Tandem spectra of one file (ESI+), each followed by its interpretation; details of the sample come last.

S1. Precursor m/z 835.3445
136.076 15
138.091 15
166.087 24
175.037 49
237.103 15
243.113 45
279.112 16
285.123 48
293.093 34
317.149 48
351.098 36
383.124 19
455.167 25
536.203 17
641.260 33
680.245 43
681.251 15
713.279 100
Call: Fragments with one fitting formula: 166.087 C9H12NO2+, 138.091 C8H12NO+, 136.076 C8H10NO+. Collision energy 27.5.

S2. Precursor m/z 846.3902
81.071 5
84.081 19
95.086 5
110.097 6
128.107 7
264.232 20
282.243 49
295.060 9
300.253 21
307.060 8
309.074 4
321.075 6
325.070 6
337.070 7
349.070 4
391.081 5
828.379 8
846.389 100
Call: Precursor loses H2O to 828.379. Fragments with one fitting formula: 128.107 C7H14NO+, 110.097 C7H12N+, 95.086 C7H11+, 84.081 C5H10N+. Collision energy 27.5.

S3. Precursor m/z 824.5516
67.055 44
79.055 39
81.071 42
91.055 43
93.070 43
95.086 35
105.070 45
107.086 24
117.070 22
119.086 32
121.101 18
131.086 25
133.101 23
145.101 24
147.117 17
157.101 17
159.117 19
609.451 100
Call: Tentative composition C45H78NO12+. Estimated probability 0.51. Collision energy 27.5.
Fragment ions: 159.117 C12H15+; 157.101 C12H13+; 147.117 C11H15+; 145.101 C11H13+; 133.101 C10H13+; 131.086 C10H11+; 121.101 C9H13+; 119.086 C9H11+; 117.070 C9H9+; 107.086 C8H11+; 105.070 C8H9+; 95.086 C7H11+; 93.070 C7H9+; 91.055 C7H7+; 81.071 C6H9+; 79.055 C6H7+; 67.055 C5H7+

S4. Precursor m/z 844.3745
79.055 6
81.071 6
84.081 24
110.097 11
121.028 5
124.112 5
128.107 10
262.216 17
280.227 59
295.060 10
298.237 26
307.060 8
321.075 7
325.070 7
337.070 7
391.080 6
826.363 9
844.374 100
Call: Precursor loses H2O to 826.363. Fragments with one fitting formula: 128.107 C7H14NO+, 124.112 C8H14N+, 110.097 C7H12N+, 84.081 C5H10N+. Collision energy 27.5.

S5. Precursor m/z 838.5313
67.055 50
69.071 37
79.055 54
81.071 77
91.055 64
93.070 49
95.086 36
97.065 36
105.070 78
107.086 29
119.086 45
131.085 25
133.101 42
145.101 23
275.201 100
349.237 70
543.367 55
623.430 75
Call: Tentative composition C45H76NO13+. Estimated probability 0.51. Collision energy 27.5.
Fragment ions: 543.367 C33H51O6+; 349.237 C21H33O4+; 275.201 C18H27O2+; 145.101 C11H13+; 133.101 C10H13+; 131.085 C10H11+; 119.086 C9H11+; 107.086 C8H11+; 105.070 C8H9+; 97.065 C6H9O+; 95.086 C7H11+; 93.070 C7H9+; 91.055 C7H7+; 81.071 C6H9+; 79.055 C6H7+; 69.071 C5H9+; 67.055 C5H7+

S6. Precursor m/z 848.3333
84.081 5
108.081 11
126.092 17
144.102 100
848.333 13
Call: Fragments with one fitting formula: 144.102 C7H14NO2+, 126.092 C7H12NO+, 108.081 C7H10N+. Collision energy 27.5.

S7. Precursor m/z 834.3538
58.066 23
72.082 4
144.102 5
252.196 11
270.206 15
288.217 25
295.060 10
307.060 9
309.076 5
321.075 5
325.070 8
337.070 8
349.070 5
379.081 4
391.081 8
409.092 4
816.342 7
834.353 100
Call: Fragments with one fitting formula: 144.102 C7H14NO2+. Collision energy 27.5.

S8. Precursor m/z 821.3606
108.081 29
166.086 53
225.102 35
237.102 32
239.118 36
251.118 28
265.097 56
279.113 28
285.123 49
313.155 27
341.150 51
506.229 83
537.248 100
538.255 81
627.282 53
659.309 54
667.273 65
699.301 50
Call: Precursor loses C6H10O5 to 659.309. Fragments with one fitting formula: 108.081 C7H10N+. Collision energy 27.5.

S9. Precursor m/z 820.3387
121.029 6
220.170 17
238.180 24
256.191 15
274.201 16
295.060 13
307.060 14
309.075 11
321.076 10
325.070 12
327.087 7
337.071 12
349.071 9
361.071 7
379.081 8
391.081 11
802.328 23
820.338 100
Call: Tentative composition C40H54NO17+. Estimated probability 0.63. Collision energy 27.5.
Fragment ions: 820.338 precursor; 802.328 C40H52NO16+; 391.081 C22H15O7+; 379.081 C21H15O7+; 361.071 C21H13O6+; 349.071 C20H13O6+; 337.071 C19H13O6+; 327.087 C18H15O6+; 325.070 C18H13O6+; 321.076 C19H13O5+; 309.075 C18H13O5+; 307.060 C18H11O5+; 295.060 C17H11O5+; 274.201 C14H28NO4+; 256.191 C14H26NO3+; 238.180 C14H24NO2+; 220.170 C14H22NO+; 121.029 C7H5O2+

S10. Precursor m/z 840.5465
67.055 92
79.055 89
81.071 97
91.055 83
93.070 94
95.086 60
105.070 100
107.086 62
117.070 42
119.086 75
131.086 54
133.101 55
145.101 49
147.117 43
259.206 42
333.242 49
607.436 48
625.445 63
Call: Fragments with one fitting formula: 147.117 C11H15+, 145.101 C11H13+, 133.101 C10H13+, 131.086 C10H11+, 119.086 C9H11+, 117.070 C9H9+, 107.086 C8H11+, 105.070 C8H9+, 95.086 C7H11+, 93.070 C7H9+, 91.055 C7H7+. Collision energy 27.5.

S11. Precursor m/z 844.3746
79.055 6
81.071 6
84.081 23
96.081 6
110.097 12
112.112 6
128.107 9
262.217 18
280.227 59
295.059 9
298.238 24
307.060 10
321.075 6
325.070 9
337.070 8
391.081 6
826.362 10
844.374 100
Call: Fragments with one fitting formula: 128.107 C7H14NO+, 112.112 C7H14N+, 110.097 C7H12N+, 96.081 C6H10N+, 84.081 C5H10N+. Collision energy 27.5.

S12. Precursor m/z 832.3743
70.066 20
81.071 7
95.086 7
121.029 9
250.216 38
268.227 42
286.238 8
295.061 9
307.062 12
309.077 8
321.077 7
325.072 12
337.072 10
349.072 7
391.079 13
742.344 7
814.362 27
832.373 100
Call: Fragments with one fitting formula: 95.086 C7H11+. Collision energy 27.5.

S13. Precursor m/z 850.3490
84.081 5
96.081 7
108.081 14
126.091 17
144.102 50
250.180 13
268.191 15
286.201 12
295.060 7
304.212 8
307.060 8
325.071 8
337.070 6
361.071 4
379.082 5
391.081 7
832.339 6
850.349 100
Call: Precursor loses H2O to 832.339. Fragments with one fitting formula: 144.102 C7H14NO2+, 126.091 C7H12NO+, 108.081 C7H10N+, 96.081 C6H10N+. Collision energy 27.5.

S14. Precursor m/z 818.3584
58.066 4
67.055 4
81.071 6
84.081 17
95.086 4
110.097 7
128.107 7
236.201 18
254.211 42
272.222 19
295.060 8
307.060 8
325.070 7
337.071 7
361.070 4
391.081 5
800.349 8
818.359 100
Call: Precursor loses H2O to 800.349. Fragments with one fitting formula: 128.107 C7H14NO+, 110.097 C7H12N+, 95.086 C7H11+, 84.081 C5H10N+, 81.071 C6H9+. Collision energy 27.5.

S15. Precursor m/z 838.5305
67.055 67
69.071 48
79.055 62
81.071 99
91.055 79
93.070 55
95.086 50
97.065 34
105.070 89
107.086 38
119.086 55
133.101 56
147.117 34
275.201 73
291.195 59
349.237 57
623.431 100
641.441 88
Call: Tentative composition C45H76NO13+. Estimated probability 0.63. Collision energy 27.5.
Fragment ions: 641.441 C39H61O7+; 349.237 C21H33O4+; 291.195 C18H27O3+; 275.201 C18H27O2+; 147.117 C11H15+; 133.101 C10H13+; 119.086 C9H11+; 107.086 C8H11+; 105.070 C8H9+; 97.065 C6H9O+; 95.086 C7H11+; 93.070 C7H9+; 91.055 C7H7+; 81.071 C6H9+; 79.055 C6H7+; 69.071 C5H9+; 67.055 C5H7+

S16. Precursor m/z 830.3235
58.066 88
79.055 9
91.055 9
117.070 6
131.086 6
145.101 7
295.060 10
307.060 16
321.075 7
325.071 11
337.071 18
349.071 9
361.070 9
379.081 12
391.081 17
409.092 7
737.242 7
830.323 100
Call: Fragments with one fitting formula: 145.101 C11H13+, 131.086 C10H11+, 117.070 C9H9+, 91.055 C7H7+. Collision energy 27.5.

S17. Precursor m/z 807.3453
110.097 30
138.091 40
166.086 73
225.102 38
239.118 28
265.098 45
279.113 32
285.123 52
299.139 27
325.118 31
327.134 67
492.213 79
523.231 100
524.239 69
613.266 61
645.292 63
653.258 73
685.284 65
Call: [M+H]+ of C41H50N4O13; a weak lead is C=CC1=C(C)C(Cc2[nH]c(C3c4[nH]c(Cc5[nH]c(C=O)c(C)c5CCOC5OC(CO)C(O)C(O)C5O)c(C)c4C(=O)C3C(=O)OC)c(CCC(=O)O)c2C)NC1=O or something close to it. Estimated probability 0.52. Collision energy 27.5.
Fragment ions: 685.284 C34H43N3O12+•; 653.258 C33H39N3O11+•; 524.239 C28H34N3O7+; 523.231 C28H33N3O7+•; 492.213 C27H30N3O6+; 327.134 C18H19N2O4+; 325.118 C18H17N2O4+; 299.139 C17H19N2O3+; 285.123 C16H17N2O3+; 279.113 C17H15N2O2+; 265.098 C16H13N2O2+; 239.118 C15H15N2O+; 225.102 C14H13N2O+; 166.086 C9H12NO2+; 138.091 C8H12NO+; 110.097 C7H12N+
Structure candidates for C41H50N4O13 [M+H]+, most likely first: C=CC1=C(C)C(Cc2[nH]c(C3c4[nH]c(Cc5[nH]c(C=O)c(C)c5CCOC5OC(CO)C(O)C(O)C5O)c(C)c4C(=O)C3C(=O)OC)c(CCC(=O)O)c2C)NC1=O, p=0.31; other, p=0.69

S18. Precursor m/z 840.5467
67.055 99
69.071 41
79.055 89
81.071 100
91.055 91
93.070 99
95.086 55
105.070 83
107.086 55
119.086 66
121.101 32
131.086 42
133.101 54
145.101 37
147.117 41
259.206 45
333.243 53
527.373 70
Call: Fragments with one fitting formula: 147.117 C11H15+, 145.101 C11H13+, 133.101 C10H13+, 131.086 C10H11+, 121.101 C9H13+, 119.086 C9H11+, 107.086 C8H11+, 105.070 C8H9+, 95.086 C7H11+, 93.070 C7H9+, 91.055 C7H7+. Collision energy 27.5.

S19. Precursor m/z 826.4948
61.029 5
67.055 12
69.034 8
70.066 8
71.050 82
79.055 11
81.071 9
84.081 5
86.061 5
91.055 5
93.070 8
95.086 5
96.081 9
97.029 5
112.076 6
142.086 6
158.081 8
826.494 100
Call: Fragments with one fitting formula: 158.081 C7H12NO3+, 142.086 C7H12NO2+, 112.076 C6H10NO+, 97.029 C5H5O2+, 96.081 C6H10N+, 95.086 C7H11+, 93.070 C7H9+, 91.055 C7H7+, 86.061 C4H8NO+, 84.081 C5H10N+, 81.071 C6H9+. Collision energy 27.5.

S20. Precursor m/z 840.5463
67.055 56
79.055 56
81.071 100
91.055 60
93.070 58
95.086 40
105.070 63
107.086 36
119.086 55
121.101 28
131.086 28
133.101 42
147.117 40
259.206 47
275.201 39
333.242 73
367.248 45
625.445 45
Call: Fragments with one fitting formula: 147.117 C11H15+, 133.101 C10H13+, 131.086 C10H11+, 121.101 C9H13+, 119.086 C9H11+, 107.086 C8H11+, 105.070 C8H9+, 95.086 C7H11+, 93.070 C7H9+, 91.055 C7H7+. Collision energy 27.5.

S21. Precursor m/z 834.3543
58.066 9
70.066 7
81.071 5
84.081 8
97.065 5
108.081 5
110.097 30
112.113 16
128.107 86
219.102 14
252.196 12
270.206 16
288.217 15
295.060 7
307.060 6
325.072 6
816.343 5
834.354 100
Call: Fragments with one fitting formula: 128.107 C7H14NO+, 112.113 C7H14N+, 110.097 C7H12N+, 108.081 C7H10N+. Collision energy 27.5.

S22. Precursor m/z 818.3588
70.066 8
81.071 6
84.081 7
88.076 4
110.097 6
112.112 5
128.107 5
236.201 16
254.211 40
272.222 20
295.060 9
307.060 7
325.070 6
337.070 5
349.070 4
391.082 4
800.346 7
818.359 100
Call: Fragments with one fitting formula: 128.107 C7H14NO+, 112.112 C7H14N+, 110.097 C7H12N+, 88.076 C4H10NO+, 84.081 C5H10N+. Collision energy 27.5.

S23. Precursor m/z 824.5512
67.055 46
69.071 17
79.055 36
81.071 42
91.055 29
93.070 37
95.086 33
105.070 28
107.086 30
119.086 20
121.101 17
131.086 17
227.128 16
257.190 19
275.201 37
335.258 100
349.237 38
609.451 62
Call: Fragments with one fitting formula: 131.086 C10H11+, 121.101 C9H13+, 119.086 C9H11+, 107.086 C8H11+, 105.070 C8H9+, 95.086 C7H11+, 93.070 C7H9+, 91.055 C7H7+, 81.071 C6H9+. Collision energy 27.5.

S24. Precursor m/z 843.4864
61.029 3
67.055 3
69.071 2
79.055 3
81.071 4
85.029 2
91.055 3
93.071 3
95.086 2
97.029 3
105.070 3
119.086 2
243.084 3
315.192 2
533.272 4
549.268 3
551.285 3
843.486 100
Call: Fragments with one fitting formula: 119.086 C9H11+, 105.070 C8H9+, 97.029 C5H5O2+, 95.086 C7H11+, 93.071 C7H9+, 91.055 C7H7+, 85.029 C4H5O2+. Collision energy 27.5.

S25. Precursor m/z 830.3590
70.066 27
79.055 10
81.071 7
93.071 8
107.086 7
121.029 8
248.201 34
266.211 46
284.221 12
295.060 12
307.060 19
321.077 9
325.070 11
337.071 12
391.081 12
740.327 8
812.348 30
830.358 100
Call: Precursor loses H2O to 812.348. Collision energy 27.5.

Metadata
Organism listed for the study: Pinellia ternata
Mass spectrometer: Q Exactive
Title: Reference metabolome of Pinellia ternata, several tissues, redundant spectra removed
